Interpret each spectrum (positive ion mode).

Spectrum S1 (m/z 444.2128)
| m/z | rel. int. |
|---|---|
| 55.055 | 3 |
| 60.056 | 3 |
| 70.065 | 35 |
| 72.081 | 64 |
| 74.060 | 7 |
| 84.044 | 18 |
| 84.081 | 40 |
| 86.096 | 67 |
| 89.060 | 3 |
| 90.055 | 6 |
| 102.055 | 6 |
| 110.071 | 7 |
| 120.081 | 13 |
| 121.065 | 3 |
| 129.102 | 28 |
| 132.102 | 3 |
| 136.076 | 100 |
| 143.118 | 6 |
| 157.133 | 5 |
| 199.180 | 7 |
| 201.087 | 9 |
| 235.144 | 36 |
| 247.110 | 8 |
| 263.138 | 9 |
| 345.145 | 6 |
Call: [M+H]+ of C23H29N3O6; a weak lead is Val-Tyr-Tyr, CC(C)C(N)C(=O)NC(Cc1ccc(O)cc1)C(=O)NC(Cc1ccc(O)cc1)C(=O)O or something close to it. Likely class: Polypeptides. Confidence 0.54. Retention time: 2.4 min.
Fragment ions: m/z 345.145 C18H21N2O5+ loss of C5H9NO; m/z 263.138 C14H19N2O3+ loss of C9H11NO3; m/z 235.144 C13H19N2O2+; m/z 201.087 C8H13N2O4+; m/z 199.180 C11H23N2O+; m/z 157.133 C8H17N2O+; m/z 143.118 C7H15N2O+; m/z 136.076 C8H10NO+; m/z 129.102 C6H13N2O+; m/z 120.081 C8H10N+; m/z 110.071 C5H8N3+; m/z 102.055 C4H8NO2+; m/z 90.055 C3H8NO2+; m/z 86.096 C5H12N+; m/z 84.081 C5H10N+; m/z 84.044 C4H6NO+; m/z 74.060 C3H8NO+; m/z 72.081 C4H10N+; m/z 70.065 C4H8N+
Possible structures for C23H29N3O6 [M+H]+ (probability): Val-Tyr-Tyr, CC(C)C(N)C(=O)NC(Cc1ccc(O)cc1)C(=O)NC(Cc1ccc(O)cc1)C(=O)O 54%; Tyr-Val-Tyr, CC(C)C(NC(=O)C(N)Cc1ccc(O)cc1)C(=O)NC(Cc1ccc(O)cc1)C(=O)O 4%; something else 42%

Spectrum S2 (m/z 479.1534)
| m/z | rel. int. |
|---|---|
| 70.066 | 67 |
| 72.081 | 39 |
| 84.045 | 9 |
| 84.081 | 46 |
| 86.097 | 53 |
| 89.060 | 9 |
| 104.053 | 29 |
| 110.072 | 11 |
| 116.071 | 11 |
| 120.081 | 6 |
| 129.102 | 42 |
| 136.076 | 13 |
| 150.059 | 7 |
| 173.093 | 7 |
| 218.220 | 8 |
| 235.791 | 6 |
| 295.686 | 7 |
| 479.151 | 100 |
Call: Fragments with one fitting formula: 136.076 C8H10NO+, 129.102 C6H13N2O+, 120.081 C8H10N+, 116.071 C5H10NO2+, 89.060 C4H9O2+, 86.097 C5H12N+, 84.081 C5H10N+, 84.045 C4H6NO+, 72.081 C4H10N+, 70.066 C4H8N+. Retention time: 2.1 min.

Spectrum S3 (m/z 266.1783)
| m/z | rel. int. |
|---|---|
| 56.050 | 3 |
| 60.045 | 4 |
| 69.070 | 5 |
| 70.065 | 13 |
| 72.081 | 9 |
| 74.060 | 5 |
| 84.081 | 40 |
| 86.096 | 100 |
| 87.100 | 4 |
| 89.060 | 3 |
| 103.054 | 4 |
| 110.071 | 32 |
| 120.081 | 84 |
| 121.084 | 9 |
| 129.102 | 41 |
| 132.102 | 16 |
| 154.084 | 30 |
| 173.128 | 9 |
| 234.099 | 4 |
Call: Fragments with one fitting formula: 132.102 C6H14NO2+, 86.096 C5H12N+, 74.060 C3H8NO+, 72.081 C4H10N+. Retention time: 2.2 min.

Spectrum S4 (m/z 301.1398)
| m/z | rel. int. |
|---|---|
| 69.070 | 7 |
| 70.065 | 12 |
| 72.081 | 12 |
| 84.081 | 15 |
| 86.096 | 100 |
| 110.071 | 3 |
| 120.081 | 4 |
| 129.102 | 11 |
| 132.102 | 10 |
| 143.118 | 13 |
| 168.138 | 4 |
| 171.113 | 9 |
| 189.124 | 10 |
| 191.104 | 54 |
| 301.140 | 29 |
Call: Fragments with one fitting formula: 171.113 C8H15N2O2+, 143.118 C7H15N2O+, 132.102 C6H14NO2+, 86.096 C5H12N+, 84.081 C5H10N+, 72.081 C4H10N+, 70.065 C4H8N+, 69.070 C5H9+. Retention time: 2.6 min.

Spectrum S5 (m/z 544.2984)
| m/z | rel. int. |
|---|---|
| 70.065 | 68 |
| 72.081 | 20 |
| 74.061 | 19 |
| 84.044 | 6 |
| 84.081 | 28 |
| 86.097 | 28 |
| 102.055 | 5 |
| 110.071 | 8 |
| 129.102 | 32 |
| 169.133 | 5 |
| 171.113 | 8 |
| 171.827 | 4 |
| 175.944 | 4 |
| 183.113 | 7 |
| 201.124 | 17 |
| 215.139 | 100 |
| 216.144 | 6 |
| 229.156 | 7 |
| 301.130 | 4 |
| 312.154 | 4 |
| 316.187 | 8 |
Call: Ion formula probably C24H42N5O9+. Confidence 0.74. Retention time: 2.1 min.
Fragment ions: m/z 316.187 C14H26N3O5+; m/z 312.154 C14H22N3O5+; m/z 229.156 C11H21N2O3+; m/z 215.139 C10H19N2O3+; m/z 201.124 C9H17N2O3+; m/z 183.113 C9H15N2O2+; m/z 171.113 C8H15N2O2+; m/z 169.133 C9H17N2O+; m/z 129.102 C6H13N2O+; m/z 110.071 C5H8N3+; m/z 102.055 C4H8NO2+; m/z 86.097 C5H12N+; m/z 84.081 C5H10N+; m/z 84.044 C4H6NO+; m/z 74.061 C3H8NO+; m/z 72.081 C4H10N+; m/z 70.065 C4H8N+

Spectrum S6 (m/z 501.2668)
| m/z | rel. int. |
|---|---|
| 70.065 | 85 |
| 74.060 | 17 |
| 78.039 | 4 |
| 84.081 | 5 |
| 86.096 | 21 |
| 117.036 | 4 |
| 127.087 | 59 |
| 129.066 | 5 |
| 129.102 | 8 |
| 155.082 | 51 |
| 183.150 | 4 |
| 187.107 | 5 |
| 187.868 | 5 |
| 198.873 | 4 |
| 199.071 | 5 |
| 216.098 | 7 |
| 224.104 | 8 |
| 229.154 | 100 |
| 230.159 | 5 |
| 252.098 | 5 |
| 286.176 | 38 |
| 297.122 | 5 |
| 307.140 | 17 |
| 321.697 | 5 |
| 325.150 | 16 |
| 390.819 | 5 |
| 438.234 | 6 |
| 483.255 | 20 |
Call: Ion formula probably C21H37N6O8+. Confidence 0.64. Retention time: 1.4 min.
Fragment ions: m/z 483.255 C21H35N6O7+ loss of H2O; m/z 438.234 C20H32N5O6+ loss of CH5NO2; m/z 325.150 C14H21N4O5+ loss of C7H16N2O3; m/z 286.176 C13H24N3O4+; m/z 252.098 C11H14N3O4+; m/z 229.154 C11H21N2O3+; m/z 224.104 C10H14N3O3+; m/z 216.098 C8H14N3O4+; m/z 199.071 C8H11N2O4+; m/z 187.107 C8H15N2O3+; m/z 183.150 C10H19N2O+; m/z 155.082 C7H11N2O2+; m/z 129.102 C6H13N2O+; m/z 129.066 C5H9N2O2+; m/z 127.087 C6H11N2O+; m/z 86.096 C5H12N+; m/z 84.081 C5H10N+; m/z 74.060 C3H8NO+; m/z 70.065 C4H8N+

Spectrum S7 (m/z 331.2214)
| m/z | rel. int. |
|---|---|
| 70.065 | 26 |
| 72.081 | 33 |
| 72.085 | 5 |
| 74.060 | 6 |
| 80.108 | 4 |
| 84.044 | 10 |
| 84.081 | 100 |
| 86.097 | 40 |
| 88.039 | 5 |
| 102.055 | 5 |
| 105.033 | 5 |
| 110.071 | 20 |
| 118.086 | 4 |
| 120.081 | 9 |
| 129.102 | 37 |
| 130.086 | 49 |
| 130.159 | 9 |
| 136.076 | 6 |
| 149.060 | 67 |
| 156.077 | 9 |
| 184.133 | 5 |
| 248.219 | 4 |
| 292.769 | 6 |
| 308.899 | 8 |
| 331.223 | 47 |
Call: C16H31N2O5+; most likely C16H30N2O5 as [M+H]+. No structure assigned. Confidence 0.71. Retention time: 1.3 min.
Fragment ions: m/z 331.223 C16H31N2O5+ precursor; m/z 184.133 C10H18NO2+ loss of C6H13NO3; m/z 149.060 C9H9O2+ loss of C7H22N2O3; m/z 136.076 C8H10NO+ loss of C8H21NO4; m/z 130.159 C8H20N+; m/z 130.086 C6H12NO2+; m/z 129.102 C6H13N2O+; m/z 120.081 C8H10N+; m/z 118.086 C5H12NO2+; m/z 105.033 C7H5O+; m/z 102.055 C4H8NO2+; m/z 88.039 C3H6NO2+; m/z 86.097 C5H12N+; m/z 84.081 C5H10N+; m/z 84.044 C4H6NO+; m/z 74.060 C3H8NO+; m/z 72.081 C4H10N+; m/z 70.065 C4H8N+

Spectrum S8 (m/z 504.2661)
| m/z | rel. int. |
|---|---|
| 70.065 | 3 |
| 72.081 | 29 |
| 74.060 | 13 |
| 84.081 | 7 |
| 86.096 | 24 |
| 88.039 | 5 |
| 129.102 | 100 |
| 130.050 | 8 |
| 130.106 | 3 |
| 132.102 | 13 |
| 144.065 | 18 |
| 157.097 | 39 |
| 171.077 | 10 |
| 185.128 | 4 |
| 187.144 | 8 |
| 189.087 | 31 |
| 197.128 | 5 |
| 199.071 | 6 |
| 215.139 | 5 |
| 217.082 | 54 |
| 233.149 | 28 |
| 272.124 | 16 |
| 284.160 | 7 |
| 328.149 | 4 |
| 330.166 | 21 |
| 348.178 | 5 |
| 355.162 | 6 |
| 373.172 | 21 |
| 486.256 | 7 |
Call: Ion formula probably C21H38N5O9+. Confidence 0.87. Retention time: 2.3 min.
Fragment ions: m/z 486.256 C21H36N5O8+ loss of H2O; m/z 373.172 C15H25N4O7+ loss of C6H13NO2; m/z 348.178 C14H26N3O7+ loss of C7H12N2O2; m/z 330.166 C14H24N3O6+ loss of C7H14N2O3; m/z 328.149 C14H22N3O6+ loss of C7H16N2O3; m/z 284.160 C13H22N3O4+; m/z 272.124 C11H18N3O5+; m/z 233.149 C10H21N2O4+; m/z 217.082 C8H13N2O5+; m/z 215.139 C10H19N2O3+; m/z 199.071 C8H11N2O4+; m/z 197.128 C10H17N2O2+; m/z 189.087 C7H13N2O4+; m/z 187.144 C9H19N2O2+; m/z 171.077 C7H11N2O3+; m/z 157.097 C7H13N2O2+; m/z 144.065 C6H10NO3+; m/z 132.102 C6H14NO2+; m/z 130.050 C5H8NO3+; m/z 129.102 C6H13N2O+; m/z 88.039 C3H6NO2+; m/z 86.096 C5H12N+; m/z 84.081 C5H10N+; m/z 74.060 C3H8NO+; m/z 72.081 C4H10N+
Possible structures for C21H37N5O9 [M+H]+ (probability): CC(C)CC(NC(=O)C(CCC(=O)O)NC(=O)C(CC(=O)O)NC(=O)C(N)CCCCN)C(=O)O 7%; CC(C)CC(NC(=O)C(CCC(=O)O)NC(=O)C(CO)NC(=O)C(NC(=O)CN)C(C)C)C(=O)O (in silico) 3%; CCC(C)C(NC(=O)C(NC(=O)CN)C(C)C)C(=O)NC(CCC(=O)O)C(=O)NC(CO)C(=O)O (in silico) 3%; something else 87%

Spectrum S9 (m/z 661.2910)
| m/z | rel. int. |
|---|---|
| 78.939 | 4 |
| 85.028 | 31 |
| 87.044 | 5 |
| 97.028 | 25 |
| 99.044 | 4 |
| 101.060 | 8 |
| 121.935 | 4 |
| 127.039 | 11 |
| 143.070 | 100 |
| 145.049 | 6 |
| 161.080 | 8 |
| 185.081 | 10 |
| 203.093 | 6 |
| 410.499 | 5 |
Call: C27H49O18+; most likely C27H48O18 as [M+H]+. No structure assigned. Confidence 0.78. Retention time: 1.5 min.
Fragment ions: m/z 185.081 C9H13O4+; m/z 161.080 C7H13O4+; m/z 145.049 C6H9O4+; m/z 143.070 C7H11O3+; m/z 127.039 C6H7O3+; m/z 101.060 C5H9O2+; m/z 99.044 C5H7O2+; m/z 97.028 C5H5O2+; m/z 87.044 C4H7O2+; m/z 85.028 C4H5O2+

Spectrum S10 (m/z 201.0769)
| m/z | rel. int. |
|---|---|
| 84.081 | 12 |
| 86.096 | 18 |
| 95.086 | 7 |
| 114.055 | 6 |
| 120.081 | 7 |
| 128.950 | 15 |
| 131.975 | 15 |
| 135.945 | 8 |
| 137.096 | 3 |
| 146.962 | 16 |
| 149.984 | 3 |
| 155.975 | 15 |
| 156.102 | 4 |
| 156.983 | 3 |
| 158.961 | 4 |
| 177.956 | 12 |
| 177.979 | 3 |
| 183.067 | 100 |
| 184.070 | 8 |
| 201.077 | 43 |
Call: Losses from the precursor: H2O to 183.067. Fragments with one fitting formula: 120.081 C8H10N+, 95.086 C7H11+, 86.096 C5H12N+, 84.081 C5H10N+. Formula candidates: C10H9N4O+ (score 0.11, explains 16%). Retention time: 2.2 min.

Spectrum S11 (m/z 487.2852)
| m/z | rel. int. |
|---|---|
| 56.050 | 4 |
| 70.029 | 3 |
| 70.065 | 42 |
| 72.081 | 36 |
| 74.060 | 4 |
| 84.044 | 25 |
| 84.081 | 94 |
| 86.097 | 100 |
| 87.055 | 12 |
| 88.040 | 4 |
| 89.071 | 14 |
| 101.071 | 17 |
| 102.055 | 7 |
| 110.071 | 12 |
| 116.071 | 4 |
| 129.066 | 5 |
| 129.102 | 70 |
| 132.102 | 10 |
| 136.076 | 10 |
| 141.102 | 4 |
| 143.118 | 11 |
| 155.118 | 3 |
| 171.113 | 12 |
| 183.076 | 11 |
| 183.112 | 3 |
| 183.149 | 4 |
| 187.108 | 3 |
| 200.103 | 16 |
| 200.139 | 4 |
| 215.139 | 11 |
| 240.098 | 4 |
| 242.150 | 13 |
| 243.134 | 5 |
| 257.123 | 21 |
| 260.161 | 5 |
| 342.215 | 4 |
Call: Fragments with one fitting formula: 171.113 C8H15N2O2+, 143.118 C7H15N2O+, 136.076 C8H10NO+, 132.102 C6H14NO2+, 129.102 C6H13N2O+, 129.066 C5H9N2O2+, 110.071 C5H8N3+, 102.055 C4H8NO2+, 101.071 C4H9N2O+, 89.071 C3H9N2O+, 87.055 C3H7N2O+, 86.097 C5H12N+, 84.081 C5H10N+, 84.044 C4H6NO+, 72.081 C4H10N+, 70.065 C4H8N+. Retention time: 2.2 min.

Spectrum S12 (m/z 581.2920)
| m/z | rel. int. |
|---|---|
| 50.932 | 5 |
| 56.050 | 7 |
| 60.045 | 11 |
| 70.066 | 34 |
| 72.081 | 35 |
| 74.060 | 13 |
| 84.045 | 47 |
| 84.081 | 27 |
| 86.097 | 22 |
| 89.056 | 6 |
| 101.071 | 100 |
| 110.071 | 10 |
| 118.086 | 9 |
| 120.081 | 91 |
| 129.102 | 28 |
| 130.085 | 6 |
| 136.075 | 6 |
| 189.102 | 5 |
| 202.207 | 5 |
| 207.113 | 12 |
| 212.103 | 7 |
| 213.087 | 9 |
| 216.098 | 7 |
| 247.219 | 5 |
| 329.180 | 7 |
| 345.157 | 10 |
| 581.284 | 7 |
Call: Ion formula probably C24H42N6NaO9+. Another ion of the same compound would help confirm this. Confidence 0.56. Retention time: 2.2 min.
Fragment ions: m/z 581.284 C24H42N6NaO9+ precursor; m/z 216.098 C8H14N3O4+; m/z 213.087 C9H13N2O4+; m/z 212.103 C9H14N3O3+; m/z 207.113 C11H15N2O2+; m/z 189.102 C11H13N2O+; m/z 136.075 C8H10NO+; m/z 129.102 C6H13N2O+; m/z 120.081 C8H10N+; m/z 118.086 C5H12NO2+; m/z 110.071 C5H8N3+; m/z 101.071 C4H9N2O+; m/z 86.097 C5H12N+; m/z 84.081 C5H10N+; m/z 84.045 C4H6NO+; m/z 74.060 C3H8NO+; m/z 72.081 C4H10N+; m/z 70.066 C4H8N+; m/z 60.045 C2H6NO+; m/z 56.050 C3H6N+

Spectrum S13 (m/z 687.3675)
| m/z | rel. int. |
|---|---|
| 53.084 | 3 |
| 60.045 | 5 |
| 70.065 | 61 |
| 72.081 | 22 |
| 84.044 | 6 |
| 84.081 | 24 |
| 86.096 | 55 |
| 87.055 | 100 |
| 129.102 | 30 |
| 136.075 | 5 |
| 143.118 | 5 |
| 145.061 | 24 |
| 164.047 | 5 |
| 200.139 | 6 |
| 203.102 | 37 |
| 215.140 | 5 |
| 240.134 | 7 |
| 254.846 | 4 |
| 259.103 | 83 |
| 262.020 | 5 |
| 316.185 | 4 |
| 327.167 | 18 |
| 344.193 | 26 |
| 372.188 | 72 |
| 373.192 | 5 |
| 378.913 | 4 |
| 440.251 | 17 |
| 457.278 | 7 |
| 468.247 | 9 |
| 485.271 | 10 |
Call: Fragments with one fitting formula: 145.061 C5H9N2O3+, 129.102 C6H13N2O+, 87.055 C3H7N2O+, 86.096 C5H12N+, 84.081 C5H10N+, 84.044 C4H6NO+, 72.081 C4H10N+, 70.065 C4H8N+. Retention time: 2.6 min.

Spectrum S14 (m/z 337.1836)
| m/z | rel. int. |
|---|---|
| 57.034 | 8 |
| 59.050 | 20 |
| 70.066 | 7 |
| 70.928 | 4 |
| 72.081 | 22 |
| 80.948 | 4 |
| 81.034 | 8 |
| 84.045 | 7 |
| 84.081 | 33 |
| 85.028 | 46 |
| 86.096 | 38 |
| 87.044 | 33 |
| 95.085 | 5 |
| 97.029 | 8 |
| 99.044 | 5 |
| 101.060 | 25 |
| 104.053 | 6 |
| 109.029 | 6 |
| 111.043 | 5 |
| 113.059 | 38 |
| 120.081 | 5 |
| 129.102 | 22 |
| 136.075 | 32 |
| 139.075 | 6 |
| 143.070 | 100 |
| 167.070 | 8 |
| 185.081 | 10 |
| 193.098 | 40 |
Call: Fragments with one fitting formula: 143.070 C7H11O3+, 113.059 C6H9O2+, 109.029 C6H5O2+, 101.060 C5H9O2+, 97.029 C5H5O2+, 87.044 C4H7O2+, 86.096 C5H12N+, 85.028 C4H5O2+, 84.081 C5H10N+, 84.045 C4H6NO+, 81.034 C5H5O+, 72.081 C4H10N+, 70.066 C4H8N+, 59.050 C3H7O+, 57.034 C3H5O+. Retention time: 1.2 min.

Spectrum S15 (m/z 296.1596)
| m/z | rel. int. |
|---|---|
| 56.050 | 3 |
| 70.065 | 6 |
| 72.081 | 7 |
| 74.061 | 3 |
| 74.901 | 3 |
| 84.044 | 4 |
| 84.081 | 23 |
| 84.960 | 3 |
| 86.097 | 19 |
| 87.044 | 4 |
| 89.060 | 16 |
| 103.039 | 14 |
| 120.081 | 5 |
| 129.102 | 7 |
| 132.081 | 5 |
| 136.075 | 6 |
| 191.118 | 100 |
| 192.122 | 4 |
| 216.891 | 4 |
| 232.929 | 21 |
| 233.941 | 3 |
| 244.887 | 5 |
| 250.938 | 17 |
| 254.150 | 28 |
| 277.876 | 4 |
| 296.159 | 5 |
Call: Ion formula probably C14H22N3O4+. This scan alone may not settle the call. Confidence 0.68. Retention time: 1.5 min.
Fragment ions: m/z 296.159 C14H22N3O4+ precursor; m/z 254.150 C12H20N3O3+ loss of C2H2O; m/z 191.118 C11H15N2O+ loss of C3H7NO3; m/z 136.075 C8H10NO+ loss of C6H12N2O3; m/z 132.081 C9H10N+ loss of C5H12N2O4; m/z 129.102 C6H13N2O+ loss of C8H9NO3; m/z 120.081 C8H10N+ loss of C6H12N2O4; m/z 103.039 C4H7O3+ loss of C10H15N3O; m/z 87.044 C4H7O2+; m/z 86.097 C5H12N+; m/z 84.081 C5H10N+; m/z 84.044 C4H6NO+; m/z 72.081 C4H10N+; m/z 70.065 C4H8N+

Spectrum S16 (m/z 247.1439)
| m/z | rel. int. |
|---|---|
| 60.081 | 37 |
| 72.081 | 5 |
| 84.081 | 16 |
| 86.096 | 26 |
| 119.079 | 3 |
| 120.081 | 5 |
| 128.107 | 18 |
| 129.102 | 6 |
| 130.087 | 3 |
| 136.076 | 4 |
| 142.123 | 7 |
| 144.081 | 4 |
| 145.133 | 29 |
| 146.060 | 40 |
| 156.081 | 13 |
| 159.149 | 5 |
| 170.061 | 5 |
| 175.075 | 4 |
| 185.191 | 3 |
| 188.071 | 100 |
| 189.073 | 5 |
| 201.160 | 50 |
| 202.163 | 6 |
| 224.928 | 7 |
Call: [M]+ of C14H19N2O2; best candidate, uncertain: Hypaphorine, C[N+](C)(C)C(Cc1c[nH]c2ccccc12)C(=O)O. Confidence 0.60. Retention time: 1.3 min.
Fragment ions: m/z 188.071 C11H10NO2+ loss of C3H9N; m/z 170.061 C11H8NO+ loss of C3H11NO; m/z 156.081 C11H10N+ loss of C3H9NO2; m/z 146.060 C9H8NO+ loss of C5H11NO; m/z 142.123 C8H16NO+ loss of C6H3NO; m/z 136.076 C8H10NO+ loss of C6H9NO; m/z 129.102 C6H13N2O+ loss of C8H6O; m/z 128.107 C7H14NO+ loss of C7H5NO; m/z 120.081 C8H10N+ loss of C6H9NO2; m/z 86.096 C5H12N+ loss of C9H7NO2; m/z 84.081 C5H10N+ loss of C9H9NO2; m/z 72.081 C4H10N+ loss of C10H9NO2; m/z 60.081 C3H10N+ loss of C11H9NO2
Possible structures for C14H19N2O2 [M]+ (probability): Hypaphorine, C[N+](C)(C)C(Cc1c[nH]c2ccccc12)C(=O)O 60%; something else 40%

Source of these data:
Sample origin: Homo sapiens
Acquired on: Q Exactive
Sample metadata: method: C18 RP UHPLC positive, Q Exactive; material: stool; treatment: stored in buffer
Data set: Neurogerm Core buffer-stored samples.
